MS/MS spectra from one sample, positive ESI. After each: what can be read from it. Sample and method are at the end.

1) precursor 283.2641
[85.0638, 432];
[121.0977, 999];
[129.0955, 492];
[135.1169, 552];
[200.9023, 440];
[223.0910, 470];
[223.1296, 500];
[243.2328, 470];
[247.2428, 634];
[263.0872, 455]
Ion formula probably C18H35O2+. Some main peaks are unassigned, so the spectrum may be mixed. Retention time: 3.5 min.

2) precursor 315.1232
[105.0331, 158] <C7H5O+>;
[149.0597, 999] <C9H9O2+>;
[150.0628, 103]
Likely formula C18H18O5 ([M+H]+, ion C18H19O5+). A better scan would help confirm this. Retention time: 3.7 min.
Candidates for C18H18O5 [M+H]+, with the chance of each: Diethylene glycol dibenzoate, O=C(OCCOCCOC(=O)c1ccccc1)c1ccccc1 (17%); not listed (83%)

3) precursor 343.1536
[104.0487, 77];
[105.0326, 488] <C7H5O+>;
[106.0355, 82];
[109.0696, 89];
[150.0646, 87];
[163.0760, 999] <C10H11O2+>;
[163.1097, 79];
[164.0788, 253];
[284.9888, 96];
[306.9956, 82]
Tentatively Di(propylene glycol) dibenzoate, CC(COCC(C)OC(=O)c1ccccc1)OC(=O)c1ccccc1 (C20H22O5, [M+H]+). Retention time: 3.7 min.
Candidates for C20H22O5 [M+H]+, with the chance of each: Di(propylene glycol) dibenzoate, CC(COCC(C)OC(=O)c1ccccc1)OC(=O)c1ccccc1 (54%); 2-(2-benzoyloxypropoxy)propyl benzoate, CC(COC(=O)c1ccccc1)OCC(C)OC(=O)c1ccccc1 (8%); 3-(3-benzoyloxypropoxy)propyl benzoate, O=C(OCCCOCCCOC(=O)c1ccccc1)c1ccccc1 (7%); not listed (31%)

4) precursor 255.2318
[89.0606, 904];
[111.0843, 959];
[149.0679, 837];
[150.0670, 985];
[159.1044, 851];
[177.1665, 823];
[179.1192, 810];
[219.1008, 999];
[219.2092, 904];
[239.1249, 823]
Ion formula probably C16H31O2+. Some main peaks are unassigned, so the spectrum may be mixed. Retention time: 3.8 min.

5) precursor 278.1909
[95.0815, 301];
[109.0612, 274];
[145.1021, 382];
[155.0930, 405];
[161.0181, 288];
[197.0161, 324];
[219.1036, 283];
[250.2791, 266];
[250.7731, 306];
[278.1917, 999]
The ion is C20H24N+. A better scan would help confirm this. Some main peaks are unassigned, so the spectrum may be mixed. Retention time: 4.0 min.

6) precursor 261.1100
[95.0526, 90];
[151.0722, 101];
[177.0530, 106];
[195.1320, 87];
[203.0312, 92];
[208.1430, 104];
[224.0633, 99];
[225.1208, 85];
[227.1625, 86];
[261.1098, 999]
Ion formula probably C13H18NaO4+. Retention time: 4.1 min.

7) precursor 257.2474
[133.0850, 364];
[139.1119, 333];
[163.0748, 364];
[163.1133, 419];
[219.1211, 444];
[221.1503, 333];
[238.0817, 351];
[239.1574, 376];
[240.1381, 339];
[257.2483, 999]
Ion formula probably C16H33O2+. A better scan would help confirm this. Some main peaks are unassigned, so the spectrum may be mixed. Retention time: 4.2 min.

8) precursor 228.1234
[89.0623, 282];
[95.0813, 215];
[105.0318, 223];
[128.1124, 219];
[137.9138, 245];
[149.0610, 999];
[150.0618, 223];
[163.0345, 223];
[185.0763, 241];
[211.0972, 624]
The ion is C11H18NO4+. Some main peaks are unassigned, so the spectrum may be mixed. Retention time: 4.2 min.

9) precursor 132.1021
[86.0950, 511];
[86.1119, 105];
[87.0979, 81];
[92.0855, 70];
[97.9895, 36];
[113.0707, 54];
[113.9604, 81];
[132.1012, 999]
The ion is C6H14NO2+. A better scan would help confirm this. Retention time: 4.3 min.

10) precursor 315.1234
[105.0320, 196];
[149.0602, 999] <C9H9O2+>;
[150.0629, 201]
Likely formula C18H18O5 ([M+H]+, ion C18H19O5+). A better scan would help confirm this. Retention time: 4.3 min.
Candidates for C18H18O5 [M+H]+, with the chance of each: Diethylene glycol dibenzoate, O=C(OCCOCCOC(=O)c1ccccc1)c1ccccc1 (29%); not listed (71%)

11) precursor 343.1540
[105.0330, 271] <C7H5O+>;
[106.0370, 66];
[152.1242, 62];
[163.0147, 78];
[163.0750, 999] <C10H11O2+>;
[164.0766, 183];
[164.8341, 63];
[225.0249, 62];
[265.1740, 64];
[301.1601, 64]
Tentatively Di(propylene glycol) dibenzoate, CC(COCC(C)OC(=O)c1ccccc1)OC(=O)c1ccccc1 (C20H22O5, [M+H]+). Class: Benzene and substituted derivatives. Retention time: 4.3 min.
Candidates for C20H22O5 [M+H]+, with the chance of each: Di(propylene glycol) dibenzoate, CC(COCC(C)OC(=O)c1ccccc1)OC(=O)c1ccccc1 (63%); 2-(2-benzoyloxypropoxy)propyl benzoate, CC(COC(=O)c1ccccc1)OCC(C)OC(=O)c1ccccc1 (9%); 3-(3-benzoyloxypropoxy)propyl benzoate, O=C(OCCCOCCCOC(=O)c1ccccc1)c1ccccc1 (5%); not listed (23%)

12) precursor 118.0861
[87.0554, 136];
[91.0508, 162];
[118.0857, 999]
The ion is C5H12NO2+. A better scan would help confirm this. Retention time: 4.4 min.

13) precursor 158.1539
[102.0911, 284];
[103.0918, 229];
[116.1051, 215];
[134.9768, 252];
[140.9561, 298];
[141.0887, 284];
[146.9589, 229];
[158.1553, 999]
Ion formula probably C9H20NO+. A better scan would help confirm this. Retention time: 4.5 min.

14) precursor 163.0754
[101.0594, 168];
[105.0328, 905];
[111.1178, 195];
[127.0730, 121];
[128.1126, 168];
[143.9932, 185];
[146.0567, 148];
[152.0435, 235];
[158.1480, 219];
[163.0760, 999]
Likely formula C10H10O2 ([M+H]+, ion C10H11O2+). Retention time: 4.6 min.

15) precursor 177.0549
[121.0295, 50];
[149.0235, 999] <C8H5O3+ (loss of C2H4)>;
[150.0276, 113];
[177.0549, 134] <C10H9O3+ (precursor)>
The ion is C10H9O3+. A better scan would help confirm this. Retention time: 4.7 min.
Candidates for C10H10O4 [M+H-H2O]+, with the chance of each: Monoethyl phthalate, CCOC(=O)c1ccccc1C(=O)O (32%); not listed (68%)

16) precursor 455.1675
[133.0990, 86];
[141.9256, 91];
[233.0793, 999] <C11H14NaO4+>;
[233.1302, 88];
[234.0832, 382];
[255.0855, 94];
[285.1568, 89];
[309.1801, 86];
[337.1011, 129];
[354.9911, 105]
Ion formula probably C23H28NaO8+. Retention time: 4.7 min.

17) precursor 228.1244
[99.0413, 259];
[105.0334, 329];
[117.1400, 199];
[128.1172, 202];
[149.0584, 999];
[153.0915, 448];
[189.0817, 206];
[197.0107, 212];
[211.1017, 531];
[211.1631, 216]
Ion formula probably C11H18NO4+. Retention time: 4.8 min.

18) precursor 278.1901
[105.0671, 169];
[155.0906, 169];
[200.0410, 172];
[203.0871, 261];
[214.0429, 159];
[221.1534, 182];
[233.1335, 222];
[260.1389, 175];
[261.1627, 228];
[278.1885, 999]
Ion formula probably C20H24N+. A better scan would help confirm this. Some main peaks are unassigned, so the spectrum may be mixed. Retention time: 4.8 min.

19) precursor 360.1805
[99.8799, 45];
[105.0323, 348];
[106.0351, 43];
[149.0582, 45];
[163.0746, 999] <C10H11O2+>;
[164.0791, 212];
[203.0239, 43];
[269.1675, 44];
[301.1136, 46];
[312.1650, 46]
The ion is C20H26NO5+. A better scan would help confirm this. Retention time: 4.9 min.

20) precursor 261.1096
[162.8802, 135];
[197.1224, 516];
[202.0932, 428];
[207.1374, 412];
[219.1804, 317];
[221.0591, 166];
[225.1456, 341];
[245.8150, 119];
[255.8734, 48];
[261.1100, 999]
Ion formula probably C13H18NaO4+. A better scan would help confirm this. Some main peaks are unassigned, so the spectrum may be mixed. Retention time: 5.0 min.

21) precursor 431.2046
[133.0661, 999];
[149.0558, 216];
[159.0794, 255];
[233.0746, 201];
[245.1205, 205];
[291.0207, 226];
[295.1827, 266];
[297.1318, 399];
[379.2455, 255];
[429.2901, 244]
Ion formula probably C24H31O7+. A better scan would help confirm this. Some main peaks are unassigned, so the spectrum may be mixed. Retention time: 5.0 min.

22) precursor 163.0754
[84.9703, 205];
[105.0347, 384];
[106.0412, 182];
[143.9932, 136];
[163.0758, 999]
The ion is C10H11O2+. A better scan would help confirm this. Retention time: 5.1 min.

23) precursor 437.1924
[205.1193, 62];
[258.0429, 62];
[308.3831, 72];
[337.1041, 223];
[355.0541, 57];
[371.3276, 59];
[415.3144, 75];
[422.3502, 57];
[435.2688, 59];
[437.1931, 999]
Ion formula probably C24H30NaO6+. A better scan would help confirm this. Retention time: 5.3 min.

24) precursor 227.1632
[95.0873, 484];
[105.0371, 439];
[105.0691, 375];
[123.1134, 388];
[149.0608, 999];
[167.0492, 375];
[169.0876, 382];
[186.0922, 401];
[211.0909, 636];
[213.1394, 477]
Ion formula probably C13H23O3+. The call may need more than this one scan. Some main peaks are unassigned, so the spectrum may be mixed. Retention time: 5.3 min.

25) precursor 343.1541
[78.1077, 50];
[105.0339, 319] <C7H5O+>;
[106.0330, 52];
[163.0757, 999] <C10H11O2+>;
[164.0767, 178];
[176.0648, 54];
[186.0379, 49];
[206.8226, 49];
[216.0572, 59];
[240.2307, 87]
Tentatively Di(propylene glycol) dibenzoate, CC(COCC(C)OC(=O)c1ccccc1)OC(=O)c1ccccc1 or a related isomer (C20H22O5, [M+H]+). A better scan would help confirm this. Retention time: 5.4 min.
Candidates for C20H22O5 [M+H]+, with the chance of each: Di(propylene glycol) dibenzoate, CC(COCC(C)OC(=O)c1ccccc1)OC(=O)c1ccccc1 (39%); 2-(2-benzoyloxypropoxy)propyl benzoate, CC(COC(=O)c1ccccc1)OCC(C)OC(=O)c1ccccc1 (7%); 3-(3-benzoyloxypropoxy)propyl benzoate, O=C(OCCCOCCCOC(=O)c1ccccc1)c1ccccc1 (7%); not listed (47%)

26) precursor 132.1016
[76.0310, 155];
[86.0963, 880] <C5H12N+ (loss of CH2O2)>;
[87.0980, 130];
[113.1131, 172];
[113.9637, 192];
[114.0622, 124];
[132.1022, 999] <C6H14NO2+ (precursor)>
Tentatively Leucine, CC(C)CC(N)C(=O)O or a related isomer (C6H13NO2, [M+H]+). Class: Carboxylic acids and derivatives. A better scan would help confirm this. Retention time: 5.5 min.
Candidates for C6H13NO2 [M+H]+, with the chance of each: Leucine, CC(C)CC(N)C(=O)O (59%); Isoleucine, CCC(C)C(N)C(=O)O (5%); not listed (36%)

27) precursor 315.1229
[75.8785, 31];
[105.0327, 178] <C7H5O+>;
[149.0601, 999] <C9H9O2+>;
[150.0623, 173]
Likely formula C18H18O5 ([M+H]+, ion C18H19O5+). A better scan would help confirm this. Retention time: 5.5 min.
Candidates for C18H18O5 [M+H]+, with the chance of each: Diethylene glycol dibenzoate, O=C(OCCOCCOC(=O)c1ccccc1)c1ccccc1 (17%); not listed (83%)

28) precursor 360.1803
[105.0332, 257] <C7H5O+>;
[106.0361, 75];
[120.9329, 63];
[137.9537, 52];
[157.0224, 59];
[163.0753, 999] <C10H11O2+>;
[164.0771, 106];
[165.0869, 47];
[176.0674, 38];
[215.1201, 47]
Tentatively Di(propylene glycol) dibenzoate, CC(COCC(C)OC(=O)c1ccccc1)OC(=O)c1ccccc1 or a related isomer (C20H22O5, [M+NH4]+). A better scan would help confirm this. Retention time: 5.5 min.
Candidates for C20H22O5 [M+NH4]+, with the chance of each: Di(propylene glycol) dibenzoate, CC(COCC(C)OC(=O)c1ccccc1)OC(=O)c1ccccc1 (26%); 2-(2-benzoyloxypropoxy)propyl benzoate, CC(COC(=O)c1ccccc1)OCC(C)OC(=O)c1ccccc1 (9%); 2-(1-benzoyloxypropan-2-yloxy)propyl benzoate, CC(COC(=O)c1ccccc1)OC(C)COC(=O)c1ccccc1 (8%); 3-(3-benzoyloxypropoxy)propyl benzoate, O=C(OCCCOCCCOC(=O)c1ccccc1)c1ccccc1 (6%); not listed (51%)

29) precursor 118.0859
[100.0767, 176] <C5H10NO+ (loss of H2O)>;
[104.9307, 16];
[118.0868, 999] <C5H12NO2+ (precursor)>
The ion is C5H12NO2+. A better scan would help confirm this. Retention time: 5.5 min.

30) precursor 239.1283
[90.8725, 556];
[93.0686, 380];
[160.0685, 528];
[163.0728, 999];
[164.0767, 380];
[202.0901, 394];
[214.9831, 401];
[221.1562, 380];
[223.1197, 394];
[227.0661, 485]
The ion is C13H19O4+. A better scan would help confirm this. Some main peaks are unassigned, so the spectrum may be mixed. Retention time: 5.7 min.

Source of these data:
Source: Homo sapiens
MS platform: maXis
Preparation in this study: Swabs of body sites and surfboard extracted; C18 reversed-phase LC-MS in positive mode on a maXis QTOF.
Material: skin swab: Ear
Method: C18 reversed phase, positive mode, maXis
Dataset: Surferbiome Ireland
